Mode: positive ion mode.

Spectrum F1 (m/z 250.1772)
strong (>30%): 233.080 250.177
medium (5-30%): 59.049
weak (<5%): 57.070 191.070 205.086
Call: Ion formula C13H25NNaO2+; adduct and structure open. Another ion of the same compound would help confirm this. Observed at 295 s.

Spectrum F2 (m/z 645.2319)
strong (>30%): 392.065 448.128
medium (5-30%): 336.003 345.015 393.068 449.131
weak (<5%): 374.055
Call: Ion formula probably C33H39O13+. What was isolated is the M+2 isotope of that ion. Observed at 303 s.

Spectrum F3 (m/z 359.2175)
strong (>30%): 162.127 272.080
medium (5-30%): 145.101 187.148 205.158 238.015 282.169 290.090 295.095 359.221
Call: Ion formula probably C17H31N2O6+. A better scan would help confirm this. Estimated probability 0.72. Observed at 304 s.
Fragment ions: m/z 145.101 C11H13+; m/z 162.127 C11H16N+; m/z 187.148 C14H19+; m/z 205.158 C14H21O+; m/z 282.169 C15H24NO4+; m/z 359.221 C17H31N2O6+ (precursor)

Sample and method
Mass spectrometer: Q Exactive
Study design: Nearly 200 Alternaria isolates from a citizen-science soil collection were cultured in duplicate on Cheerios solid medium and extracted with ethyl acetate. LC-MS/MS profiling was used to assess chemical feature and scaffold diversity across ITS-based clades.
Sample: method: C18 reverse phase, positive ESI, Q Exactive; extract: ethyl acetate; material: altertoxin II; run type: standard
Study: Chemical and Genetic Fungal Diversity
MassIVE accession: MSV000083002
